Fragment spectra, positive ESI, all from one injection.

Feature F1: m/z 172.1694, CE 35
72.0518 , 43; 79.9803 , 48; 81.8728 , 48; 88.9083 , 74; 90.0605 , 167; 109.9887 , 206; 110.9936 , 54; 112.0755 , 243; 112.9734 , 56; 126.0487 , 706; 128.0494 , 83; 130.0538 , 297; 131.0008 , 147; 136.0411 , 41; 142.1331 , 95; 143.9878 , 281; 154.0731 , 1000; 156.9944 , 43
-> Best ion formula, uncertain: C10H22NO+. Some main peaks are unassigned, so the spectrum may be mixed. RT 22.4 min.

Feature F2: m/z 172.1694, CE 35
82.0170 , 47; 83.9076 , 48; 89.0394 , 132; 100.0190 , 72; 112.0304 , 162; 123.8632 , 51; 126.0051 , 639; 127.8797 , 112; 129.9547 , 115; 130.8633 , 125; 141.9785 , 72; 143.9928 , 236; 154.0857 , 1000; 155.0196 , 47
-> Best ion formula, uncertain: C10H22NO+. Some main peaks are unassigned, so the spectrum may be mixed. RT 22.8 min.

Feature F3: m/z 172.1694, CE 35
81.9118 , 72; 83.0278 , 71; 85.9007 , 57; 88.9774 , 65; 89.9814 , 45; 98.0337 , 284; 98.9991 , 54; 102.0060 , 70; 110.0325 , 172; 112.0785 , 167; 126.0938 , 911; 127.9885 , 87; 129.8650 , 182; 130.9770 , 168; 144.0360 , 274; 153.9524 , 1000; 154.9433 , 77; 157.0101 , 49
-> Best ion formula, uncertain: C10H22NO+. Some main peaks are unassigned, so the spectrum may be mixed. RT 24.1 min.

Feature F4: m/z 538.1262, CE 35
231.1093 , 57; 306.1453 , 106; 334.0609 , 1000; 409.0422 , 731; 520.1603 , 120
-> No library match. Formula candidates: C27H25NO9P+ 0.27. RT 25.6 min.

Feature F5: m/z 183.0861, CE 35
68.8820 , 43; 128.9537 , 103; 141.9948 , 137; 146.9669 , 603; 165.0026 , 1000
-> Best ion formula, uncertain: C6H15O6+. Some main peaks are unassigned, so the spectrum may be mixed. RT 26.1 min.

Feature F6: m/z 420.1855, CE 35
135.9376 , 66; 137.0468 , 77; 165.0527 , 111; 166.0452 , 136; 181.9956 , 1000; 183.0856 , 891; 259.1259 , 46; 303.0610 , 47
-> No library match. Formula: undetermined. RT 24.9 min.

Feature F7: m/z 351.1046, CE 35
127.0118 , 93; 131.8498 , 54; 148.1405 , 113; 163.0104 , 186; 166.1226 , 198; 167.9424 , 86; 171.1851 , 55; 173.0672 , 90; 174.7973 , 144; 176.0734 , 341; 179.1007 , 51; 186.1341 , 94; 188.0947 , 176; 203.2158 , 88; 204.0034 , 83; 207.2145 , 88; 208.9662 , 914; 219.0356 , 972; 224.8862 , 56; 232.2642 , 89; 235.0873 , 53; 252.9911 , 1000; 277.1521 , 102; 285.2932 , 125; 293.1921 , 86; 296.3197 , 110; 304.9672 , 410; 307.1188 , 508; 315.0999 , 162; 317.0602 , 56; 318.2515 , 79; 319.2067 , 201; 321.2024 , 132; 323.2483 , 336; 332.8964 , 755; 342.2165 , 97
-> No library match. Formula: undetermined. RT 25.7 min.

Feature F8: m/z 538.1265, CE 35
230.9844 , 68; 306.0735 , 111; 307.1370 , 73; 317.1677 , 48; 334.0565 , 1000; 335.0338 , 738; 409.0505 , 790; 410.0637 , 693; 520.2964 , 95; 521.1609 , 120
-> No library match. Formula: undetermined. RT 25.8 min.

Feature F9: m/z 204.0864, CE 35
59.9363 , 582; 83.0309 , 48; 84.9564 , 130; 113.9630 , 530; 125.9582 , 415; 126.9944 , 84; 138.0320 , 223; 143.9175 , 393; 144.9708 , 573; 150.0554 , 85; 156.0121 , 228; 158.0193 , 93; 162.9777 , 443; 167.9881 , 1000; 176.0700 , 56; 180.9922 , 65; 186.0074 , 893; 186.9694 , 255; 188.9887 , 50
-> Best ion formula, uncertain: C8H14NO5+. Another ion of the same compound would help confirm this. Some main peaks are unassigned, so the spectrum may be mixed. RT 22.6 min.

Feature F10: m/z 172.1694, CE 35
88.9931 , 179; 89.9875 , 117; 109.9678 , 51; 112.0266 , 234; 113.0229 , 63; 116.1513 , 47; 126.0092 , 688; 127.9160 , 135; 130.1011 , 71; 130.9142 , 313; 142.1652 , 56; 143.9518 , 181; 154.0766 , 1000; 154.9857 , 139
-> Best ion formula, uncertain: C10H22NO+. Some main peaks are unassigned, so the spectrum may be mixed. RT 23.4 min.

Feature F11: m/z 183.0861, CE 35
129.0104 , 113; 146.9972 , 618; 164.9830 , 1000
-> Best ion formula, uncertain: C6H15O6+. This scan alone may not settle the call. Some main peaks are unassigned, so the spectrum may be mixed. RT 26.0 min.

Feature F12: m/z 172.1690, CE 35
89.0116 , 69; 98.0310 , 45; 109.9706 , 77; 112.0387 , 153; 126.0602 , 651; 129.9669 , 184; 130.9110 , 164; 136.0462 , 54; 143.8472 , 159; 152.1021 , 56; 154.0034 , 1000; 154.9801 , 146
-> Best ion formula, uncertain: C10H22NO+. This scan alone may not settle the call. Some main peaks are unassigned, so the spectrum may be mixed. RT 23.5 min.

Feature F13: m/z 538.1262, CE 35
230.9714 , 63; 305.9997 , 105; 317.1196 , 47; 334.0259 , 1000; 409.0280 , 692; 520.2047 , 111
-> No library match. Formula candidates: C27H25NO9P+ 0.31. RT 26.0 min.

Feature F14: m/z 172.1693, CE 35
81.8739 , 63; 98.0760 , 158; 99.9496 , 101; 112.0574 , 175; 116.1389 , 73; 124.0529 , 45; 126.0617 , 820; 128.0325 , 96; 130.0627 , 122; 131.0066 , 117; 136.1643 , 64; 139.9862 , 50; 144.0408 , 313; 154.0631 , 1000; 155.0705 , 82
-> Best ion formula, uncertain: C10H22NO+. This scan alone may not settle the call. Some main peaks are unassigned, so the spectrum may be mixed. RT 23.9 min.

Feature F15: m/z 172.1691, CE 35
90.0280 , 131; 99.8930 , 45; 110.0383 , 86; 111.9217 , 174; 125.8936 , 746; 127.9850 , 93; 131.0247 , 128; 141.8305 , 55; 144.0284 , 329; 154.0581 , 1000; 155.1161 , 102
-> Best ion formula, uncertain: C10H22NO+. This scan alone may not settle the call. Some main peaks are unassigned, so the spectrum may be mixed. RT 22.9 min.

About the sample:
Listed for the study as a whole: Petroselinum crispum, blank sample
Mass spectrometer: LTQ-FT (Thermo Fisher Scientific)
Run details: organism: Petroselinum crispum; cultivar: Paramount; treatment: greenhouse grown; tissue: shoot
Data set: LC-MS analysis of parsley
